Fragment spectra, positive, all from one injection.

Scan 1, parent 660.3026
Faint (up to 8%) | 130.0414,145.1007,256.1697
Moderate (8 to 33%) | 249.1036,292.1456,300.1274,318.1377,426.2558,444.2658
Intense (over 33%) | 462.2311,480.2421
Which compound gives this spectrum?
Neutral losses: C6H12O6 to 480.2421. Small ions: 145.1007 C11H13+. Candidate ion formulas, none certain: C31H52NO10P2+ (100% of fragment height). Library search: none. RT = 13.2 min

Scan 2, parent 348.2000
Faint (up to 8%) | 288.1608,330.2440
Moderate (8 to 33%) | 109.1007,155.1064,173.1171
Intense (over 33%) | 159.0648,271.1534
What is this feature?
Tentative composition C16H30NO7+. RT = 13.7 min.
Peak formulas, by exact mass: 271.1534 C14H23O5+ loss of C2H7NO2 | 173.1171 C9H17O3+ | 159.0648 C7H11O4+ | 155.1064 C9H15O2+ | 109.1007 C8H13+

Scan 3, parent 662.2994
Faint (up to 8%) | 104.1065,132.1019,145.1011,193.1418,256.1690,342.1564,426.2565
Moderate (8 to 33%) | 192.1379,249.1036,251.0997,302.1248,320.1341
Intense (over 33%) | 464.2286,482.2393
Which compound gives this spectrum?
Neutral losses: C6H12O6 to 482.2393. Small ions: 145.1011 C11H13+, 132.1019 C6H14NO2+, 104.1065 C5H14NO+. No formula scored well. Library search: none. RT = 13.2 min

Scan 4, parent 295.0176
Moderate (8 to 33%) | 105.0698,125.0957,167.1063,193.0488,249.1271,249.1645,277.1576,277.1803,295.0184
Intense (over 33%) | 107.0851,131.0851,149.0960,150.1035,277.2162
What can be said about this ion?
No formula scored well. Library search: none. RT = 13.6 min

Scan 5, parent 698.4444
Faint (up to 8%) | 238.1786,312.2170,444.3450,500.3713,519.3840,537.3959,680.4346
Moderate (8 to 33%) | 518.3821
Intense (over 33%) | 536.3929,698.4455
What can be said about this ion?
Neutral losses: C6H10O5 to 536.3929, C6H12O6 to 518.3821. No formula scored well. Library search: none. RT = 13.5 min

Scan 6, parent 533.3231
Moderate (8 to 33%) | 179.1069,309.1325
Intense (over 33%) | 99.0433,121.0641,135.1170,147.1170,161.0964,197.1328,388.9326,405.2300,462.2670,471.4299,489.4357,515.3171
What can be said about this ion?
Tentatively Taurocholic acid, CC(CCC(=O)NCCS(=O)(=O)O)C1CCC2C3C(O)CC4CC(O)CCC4(C)C3CC(O)C12C or a related isomer (C26H45NO7S, [M+NH4]+). Estimated probability 0.58. RT = 13.2 min.
Peak formulas, by exact mass: 462.2670 C26H40NO4S+ loss of H9NO3 | 405.2300 C20H37O6S+ | 197.1328 C15H17+ | 179.1069 C11H15O2+ | 161.0964 C11H13O+ | 147.1170 C11H15+ | 135.1170 C10H15+ | 121.0641 C8H9O+ | 99.0433 C5H7O2+
Chance of each structure for C26H45NO7S [M+NH4]+: CC(CCC(=O)NCCS(=O)(=O)O)C1CCC2C3CC(O)C4CC(O)CCC4(C)C3CC(O)C12C: 0.14 | CC(CCC(=O)O)C1CCC2C3C(O)CC4CC(OS(=O)(=O)CCN)CCC4(C)C3CC(O)C12C: 0.03 | Taurocholic acid, CC(CCC(=O)NCCS(=O)(=O)O)C1CCC2C3C(O)CC4CC(O)CCC4(C)C3CC(O)C12C: 0.03 | other: 0.80

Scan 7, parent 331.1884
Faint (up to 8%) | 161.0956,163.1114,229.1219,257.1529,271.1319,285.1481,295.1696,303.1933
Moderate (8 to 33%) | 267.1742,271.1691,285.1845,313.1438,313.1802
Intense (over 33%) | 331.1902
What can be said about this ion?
Composition C20H27O4+; not identified further. Estimated probability 1.00. RT = 13.7 min.
Peak formulas, by exact mass: 331.1902 precursor | 295.1696 C20H23O2+ loss of 2 H2O | 285.1845 C19H25O2+ loss of CH2O2 | 285.1481 C18H21O3+ loss of C2H6O | 271.1691 C18H23O2+ loss of C2H4O2 | 271.1319 C17H19O3+ loss of C3H8O | 267.1742 C19H23O+ loss of CH2O2 + H2O | 257.1529 C17H21O2+ loss of C3H6O2 | 229.1219 C15H17O2+ | 163.1114 C11H15O+ | 161.0956 C11H13O+

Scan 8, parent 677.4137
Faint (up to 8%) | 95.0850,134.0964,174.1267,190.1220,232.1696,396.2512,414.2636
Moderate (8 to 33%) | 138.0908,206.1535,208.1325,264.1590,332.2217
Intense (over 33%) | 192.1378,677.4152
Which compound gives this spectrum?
Small ions: 138.0908 C8H12NO+, 134.0964 C9H12N+, 95.0850 C7H11+. Candidate ion formulas, none certain: C40H57N2O7+ (85% of fragment height). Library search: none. RT = 13.5 min

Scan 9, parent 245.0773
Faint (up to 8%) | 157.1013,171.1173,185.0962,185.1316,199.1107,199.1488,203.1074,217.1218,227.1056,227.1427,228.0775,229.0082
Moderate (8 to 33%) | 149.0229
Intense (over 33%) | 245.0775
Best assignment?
Tentatively Diethyl phthalate, CCOC(=O)c1ccccc1C(=O)OCC or a related isomer (C12H14O4, [M+Na]+). RT = 13.3 min

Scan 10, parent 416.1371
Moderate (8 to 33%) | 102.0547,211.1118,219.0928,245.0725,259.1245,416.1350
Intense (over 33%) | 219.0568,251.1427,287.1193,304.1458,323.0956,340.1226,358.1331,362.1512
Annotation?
Tentative composition C20H28Cl2NO4+. Estimated probability 0.61. RT = 13.8 min.
Peak formulas, by exact mass: 416.1350 precursor | 362.1512 C20H25ClNO3+ loss of H3ClO | 358.1331 C18H26Cl2NO2+ loss of C2H2O2 | 340.1226 C18H24Cl2NO+ loss of C2H4O3 | 323.0956 C18H21Cl2O+ loss of C2H7NO3 | 304.1458 C18H23ClNO+ | 287.1193 C18H20ClO+ | 259.1245 C17H20Cl+ | 251.1427 C18H19O+ | 245.0725 C12H17Cl2N+• | 219.0928 C14H16Cl+ | 219.0568 C13H12ClO+ | 211.1118 C15H15O+ | 102.0547 C4H8NO2+

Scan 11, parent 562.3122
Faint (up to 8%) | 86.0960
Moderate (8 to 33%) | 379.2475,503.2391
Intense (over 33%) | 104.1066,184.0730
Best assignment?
Neutral losses: C3H9N to 503.2391. Candidate ion formulas, none certain: C27H49NO9P+ (87% of fragment height). Top candidate: [M+H]+ of C27H48NO9P. If C27H49NO9P+: fragments: 503.2391 C24H40O9P+, 379.2475 C22H35O5+, 184.0730 C5H15NO4P+, 104.1066 C5H14NO+, 86.0960 C5H12N+. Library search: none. RT = 13.6 min

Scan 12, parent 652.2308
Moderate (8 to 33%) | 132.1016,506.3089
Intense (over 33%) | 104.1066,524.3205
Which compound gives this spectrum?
Small ions: 132.1016 C6H14NO2+, 104.1066 C5H14NO+. Possible markers: 104.1066 (choline). No formula scored well. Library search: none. RT = 13.0 min

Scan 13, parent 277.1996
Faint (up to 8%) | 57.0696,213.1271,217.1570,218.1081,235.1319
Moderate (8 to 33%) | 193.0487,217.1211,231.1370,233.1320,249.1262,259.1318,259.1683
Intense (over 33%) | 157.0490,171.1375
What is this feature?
Ion C14H29O5+, likely [M+H]+ of C14H28O5; structure open. Likely class: Fatty Acyls. Estimated probability 0.85. RT = 13.3 min.
Peak formulas, by exact mass: 171.1375 C10H19O2+ | 57.0696 C4H9+
Chance of each structure for C14H28O5 [M+H]+: 2-[2-(2-hydroxyethoxy)ethoxy]ethyl octanoate, CCCCCCCC(=O)OCCOCCOCCO: 0.33 | 2-[2-(2-hydroxyethoxy)ethoxy]ethyl 2-ethylhexanoate, CCCCC(CC)C(=O)OCCOCCOCCO: 0.11 | other: 0.56

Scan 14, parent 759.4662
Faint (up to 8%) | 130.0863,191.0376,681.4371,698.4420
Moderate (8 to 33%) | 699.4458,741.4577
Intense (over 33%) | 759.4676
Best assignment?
Tentative composition C42H65N2O10+. What was isolated is the M+2 isotope of that ion. Estimated probability 0.81. RT = 13.3 min

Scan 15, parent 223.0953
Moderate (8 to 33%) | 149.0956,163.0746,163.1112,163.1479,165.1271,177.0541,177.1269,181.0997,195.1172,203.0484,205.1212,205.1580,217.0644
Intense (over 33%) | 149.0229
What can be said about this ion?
Ion C12H15O4+, likely [M+H]+ of C12H14O4; structure open. Estimated probability 0.77. RT = 13.7 min.
Peak formulas, by exact mass: 177.0541 C10H9O3+ loss of C2H6O | 163.0746 C10H11O2+ loss of C2H4O2 | 149.0956 C10H13O+ loss of C2H2O3 | 149.0229 C8H5O3+ loss of C4H10O
Chance of each structure for C12H14O4 [M+H]+: Diethyl phthalate, CCOC(=O)c1ccccc1C(=O)OCC: 0.34 | Monobutyl phthalate, CCCCOC(=O)c1ccccc1C(=O)O: 0.04 | 2,2-diethoxy-1-benzofuran-3-one, CCOC1(OCC)Oc2ccccc2C1=O: 0.03 | other: 0.59

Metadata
Source given for the study: environmental samples
Acquired on: LTQ Orbitrap Elite
Sample metadata: material: bulk seawater dissolved organic matter; extract: solid phase extraction, PPL 200 mg
Dataset: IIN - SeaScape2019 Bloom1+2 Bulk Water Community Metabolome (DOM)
